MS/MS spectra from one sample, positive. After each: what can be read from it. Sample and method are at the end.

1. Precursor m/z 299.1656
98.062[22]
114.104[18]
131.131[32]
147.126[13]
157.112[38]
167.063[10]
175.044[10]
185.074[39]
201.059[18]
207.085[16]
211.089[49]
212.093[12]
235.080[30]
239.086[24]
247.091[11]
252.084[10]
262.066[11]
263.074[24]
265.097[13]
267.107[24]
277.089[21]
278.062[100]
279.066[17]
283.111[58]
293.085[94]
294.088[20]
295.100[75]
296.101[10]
By mass alone: 147.126 C5H15N4O+, 131.131 C5H15N4+, 98.062 C5H8NO+. No confident formula. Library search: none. Eluted at 201 s.

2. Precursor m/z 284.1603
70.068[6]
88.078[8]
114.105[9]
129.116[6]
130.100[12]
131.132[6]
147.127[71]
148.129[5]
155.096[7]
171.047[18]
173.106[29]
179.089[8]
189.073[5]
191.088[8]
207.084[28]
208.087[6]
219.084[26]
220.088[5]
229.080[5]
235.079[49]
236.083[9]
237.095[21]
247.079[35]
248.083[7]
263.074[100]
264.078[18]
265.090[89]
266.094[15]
By mass alone: 147.127 C5H15N4O+, 88.078 C4H10NO+. No confident formula. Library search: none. Eluted at 204 s.

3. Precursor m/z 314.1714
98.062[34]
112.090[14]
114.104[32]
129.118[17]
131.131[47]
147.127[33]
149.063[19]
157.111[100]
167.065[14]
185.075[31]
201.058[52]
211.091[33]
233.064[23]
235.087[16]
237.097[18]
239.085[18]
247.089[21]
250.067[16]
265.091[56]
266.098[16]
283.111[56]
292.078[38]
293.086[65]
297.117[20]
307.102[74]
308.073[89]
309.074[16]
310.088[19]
By mass alone: 131.131 C5H15N4+, 98.062 C5H8NO+. No confident formula. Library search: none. Eluted at 205 s.

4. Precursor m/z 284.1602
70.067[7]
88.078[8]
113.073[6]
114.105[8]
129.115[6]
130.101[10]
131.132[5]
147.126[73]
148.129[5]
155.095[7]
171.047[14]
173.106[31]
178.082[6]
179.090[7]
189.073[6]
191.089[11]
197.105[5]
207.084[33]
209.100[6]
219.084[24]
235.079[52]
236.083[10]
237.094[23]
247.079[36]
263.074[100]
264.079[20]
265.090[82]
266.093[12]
By mass alone: 147.126 C5H15N4O+, 113.073 C5H9N2O+, 88.078 C4H10NO+, 70.067 C4H8N+. No confident formula. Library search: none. Eluted at 206 s.

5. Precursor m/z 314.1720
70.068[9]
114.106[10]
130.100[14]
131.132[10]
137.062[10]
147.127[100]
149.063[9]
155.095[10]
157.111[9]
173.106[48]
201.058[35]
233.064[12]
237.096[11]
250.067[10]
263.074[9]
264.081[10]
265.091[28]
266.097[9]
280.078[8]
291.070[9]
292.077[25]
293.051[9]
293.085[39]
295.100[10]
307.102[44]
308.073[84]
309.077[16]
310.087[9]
No confident formula. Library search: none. Eluted at 208 s.

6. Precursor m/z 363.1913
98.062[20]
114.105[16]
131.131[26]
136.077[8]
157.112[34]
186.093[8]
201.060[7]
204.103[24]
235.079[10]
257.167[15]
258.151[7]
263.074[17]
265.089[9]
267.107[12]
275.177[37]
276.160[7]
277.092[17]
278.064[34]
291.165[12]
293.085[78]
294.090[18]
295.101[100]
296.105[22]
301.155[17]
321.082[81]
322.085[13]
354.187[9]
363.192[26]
By mass alone: 131.131 C5H15N4+, 98.062 C5H8NO+. No confident formula. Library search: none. Eluted at 208 s.

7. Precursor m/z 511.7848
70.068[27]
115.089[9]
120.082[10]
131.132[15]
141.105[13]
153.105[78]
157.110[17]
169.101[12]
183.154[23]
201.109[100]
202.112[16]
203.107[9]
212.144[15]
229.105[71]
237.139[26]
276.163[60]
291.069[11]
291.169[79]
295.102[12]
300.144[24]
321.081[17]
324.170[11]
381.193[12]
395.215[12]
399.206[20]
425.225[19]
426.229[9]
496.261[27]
By mass alone: 120.082 C8H10N+. No confident formula. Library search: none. Eluted at 209 s.

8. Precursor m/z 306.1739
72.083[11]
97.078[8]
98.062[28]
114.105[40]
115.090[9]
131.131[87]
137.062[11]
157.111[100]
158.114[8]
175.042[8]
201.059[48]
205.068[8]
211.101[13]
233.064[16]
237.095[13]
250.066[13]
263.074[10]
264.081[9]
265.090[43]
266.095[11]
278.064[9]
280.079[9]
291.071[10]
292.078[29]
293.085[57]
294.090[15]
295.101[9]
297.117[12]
By mass alone: 131.131 C5H15N4+, 98.062 C5H8NO+, 97.078 C5H9N2+. No confident formula. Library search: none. Eluted at 212 s.

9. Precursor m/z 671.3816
155.084[32]
157.100[19] [C7H13N2O2+]
185.096[19]
214.122[15]
224.107[43]
242.118[50]
266.153[18]
274.180[18]
295.181[27]
306.175[23] [C18H20N5+]
313.193[41]
323.177[48]
341.188[36]
370.216[15]
380.199[34] [C17H26N5O5+]
398.210[32]
451.275[30]
458.268[46]
469.285[46]
470.289[15]
479.269[73]
480.275[20]
497.279[58]
498.283[18]
515.290[60]
516.294[17]
653.373[16]
671.382[100] [C29H51N8O10+ precursor]
[M+H]+ of C29H50N8O10; a weak lead is CC(C)C(NC(=O)CNC(=O)C(NC(=O)C(CO)NC(=O)C1CCCN1C(=O)CNC(=O)C(NC(=O)CN)C(C)C)C(C)C)C(=O)O or something close to it. Class: Polypeptides. Eluted at 213 s.
Possible structures for C29H50N8O10 [M+H]+ (probability): 41% CC(C)C(NC(=O)CNC(=O)C(NC(=O)C(CO)NC(=O)C1CCCN1C(=O)CNC(=O)C(NC(=O)CN)C(C)C)C(C)C)C(=O)O | 59% not listed

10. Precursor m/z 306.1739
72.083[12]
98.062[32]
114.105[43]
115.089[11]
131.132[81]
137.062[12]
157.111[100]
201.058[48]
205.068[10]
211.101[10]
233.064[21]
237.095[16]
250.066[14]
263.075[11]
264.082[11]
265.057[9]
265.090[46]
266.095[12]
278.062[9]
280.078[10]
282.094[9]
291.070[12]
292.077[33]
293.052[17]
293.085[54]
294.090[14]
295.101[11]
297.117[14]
By mass alone: 131.132 C5H15N4+, 98.062 C5H8NO+. No confident formula. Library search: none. Eluted at 214 s.

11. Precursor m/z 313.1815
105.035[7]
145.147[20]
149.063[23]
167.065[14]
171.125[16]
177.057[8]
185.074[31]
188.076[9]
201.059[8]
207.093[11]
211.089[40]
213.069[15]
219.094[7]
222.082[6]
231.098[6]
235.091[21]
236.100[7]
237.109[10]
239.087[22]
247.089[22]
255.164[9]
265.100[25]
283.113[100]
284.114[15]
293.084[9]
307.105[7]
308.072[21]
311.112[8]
By mass alone: 145.147 C6H17N4+. No confident formula. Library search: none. Eluted at 219 s.

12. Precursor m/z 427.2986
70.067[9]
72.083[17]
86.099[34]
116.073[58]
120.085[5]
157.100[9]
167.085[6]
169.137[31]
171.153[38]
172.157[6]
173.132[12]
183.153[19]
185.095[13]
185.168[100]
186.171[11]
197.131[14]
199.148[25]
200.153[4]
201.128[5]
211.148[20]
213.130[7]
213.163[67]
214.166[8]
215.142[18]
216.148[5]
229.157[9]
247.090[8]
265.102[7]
Composition C21H39N4O5+; not identified further. This scan alone may not settle the call. Eluted at 220 s.

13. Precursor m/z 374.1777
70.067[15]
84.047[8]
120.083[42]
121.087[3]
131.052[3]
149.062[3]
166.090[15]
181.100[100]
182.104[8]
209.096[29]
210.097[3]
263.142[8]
C19H24N3O5+; most likely C19H23N3O5 as [M+H]+. No structure assigned. Eluted at 221 s.

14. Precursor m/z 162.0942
91.056[6] [C7H7+ (loss of C3H5NO)]
115.056[18] [C9H7+ (loss of CH5NO)]
116.061[3]
117.070[20] [C9H9+ (loss of CH3NO)]
118.067[3]
128.053[4]
130.067[10] [C9H8N+ indolylmethyl (quinolinium)]
142.068[3]
143.075[50]
144.083[100] [C10H10N+ (loss of H2O)]
145.070[6]
145.087[11]
155.063[16]
[M+H]+ of C10H11NO, probably Indole-3-ethanol, OCCc1c[nH]c2ccccc12. Class: Indoles and derivatives. Eluted at 232 s.
Possible structures for C10H11NO [M+H]+ (probability): 77% Indole-3-ethanol, OCCc1c[nH]c2ccccc12 | 23% not listed

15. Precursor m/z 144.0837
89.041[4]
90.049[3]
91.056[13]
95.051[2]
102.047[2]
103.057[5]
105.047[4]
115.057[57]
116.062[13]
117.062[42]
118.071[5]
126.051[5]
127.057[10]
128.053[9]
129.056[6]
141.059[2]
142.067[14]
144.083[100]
Mass differences fit NH3 to 127.057. By mass alone: 142.067 C10H8N+, 91.056 C7H7+. Often a marker: 91.056 (benzyl or tropylium); isomers are possible. No confident formula. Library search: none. Eluted at 232 s.

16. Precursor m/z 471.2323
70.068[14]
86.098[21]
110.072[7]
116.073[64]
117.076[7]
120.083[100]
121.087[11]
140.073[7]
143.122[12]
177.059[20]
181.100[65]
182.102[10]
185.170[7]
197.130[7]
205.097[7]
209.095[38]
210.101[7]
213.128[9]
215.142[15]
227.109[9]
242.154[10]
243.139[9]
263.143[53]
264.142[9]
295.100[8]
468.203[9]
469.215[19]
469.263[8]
C24H31N4O6+; most likely C24H30N4O6 as [M+H]+. No structure assigned. Eluted at 234 s.

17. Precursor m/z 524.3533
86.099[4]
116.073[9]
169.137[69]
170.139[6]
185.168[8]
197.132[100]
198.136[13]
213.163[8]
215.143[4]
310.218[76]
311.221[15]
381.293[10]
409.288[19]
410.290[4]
C26H46N5O6+; most likely C26H45N5O6 as [M+H]+. No structure assigned. Eluted at 235 s.

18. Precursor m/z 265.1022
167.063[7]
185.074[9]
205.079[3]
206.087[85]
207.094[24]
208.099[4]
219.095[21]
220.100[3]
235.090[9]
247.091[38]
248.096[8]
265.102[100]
Mass differences fit H2O to 247.091, CH2O2 to 219.095. Tentative formulas, best first: C13H17N2O2S+ (score 0.77, explains 71%); C15H18ClO2+ (score 0.20, explains 83%). The first would be C13H16N2O2S as [M+H]+. Under C13H17N2O2S+: fragments: 247.091 C13H15N2OS+, 235.090 C12H15N2OS+, 219.095 C12H15N2S+, 167.063 C8H11N2S+. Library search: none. Eluted at 235 s.

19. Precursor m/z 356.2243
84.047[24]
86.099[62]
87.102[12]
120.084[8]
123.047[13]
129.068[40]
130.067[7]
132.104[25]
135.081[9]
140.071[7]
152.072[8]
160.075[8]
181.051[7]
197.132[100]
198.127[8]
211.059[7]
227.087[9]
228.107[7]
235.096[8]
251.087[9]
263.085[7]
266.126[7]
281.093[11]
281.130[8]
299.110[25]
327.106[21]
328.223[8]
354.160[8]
Best ion formula, uncertain: C22H30NO3+. This scan alone may not settle the call. Some main peaks are unassigned, so the spectrum may be mixed. Eluted at 242 s.

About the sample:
Source given for the study: food fermentation metagenome
Mass spectrometer: maXis
Preparation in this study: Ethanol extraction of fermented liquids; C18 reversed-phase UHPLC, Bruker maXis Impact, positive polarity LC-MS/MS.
This injection: setting: beverage; method: C18 RP-UHPLC, positive mode, maXis Impact; material: Beer; extract: ethanol; food ontology: complex
Data set: GFOP - Food - Plate3 fermentedLQ
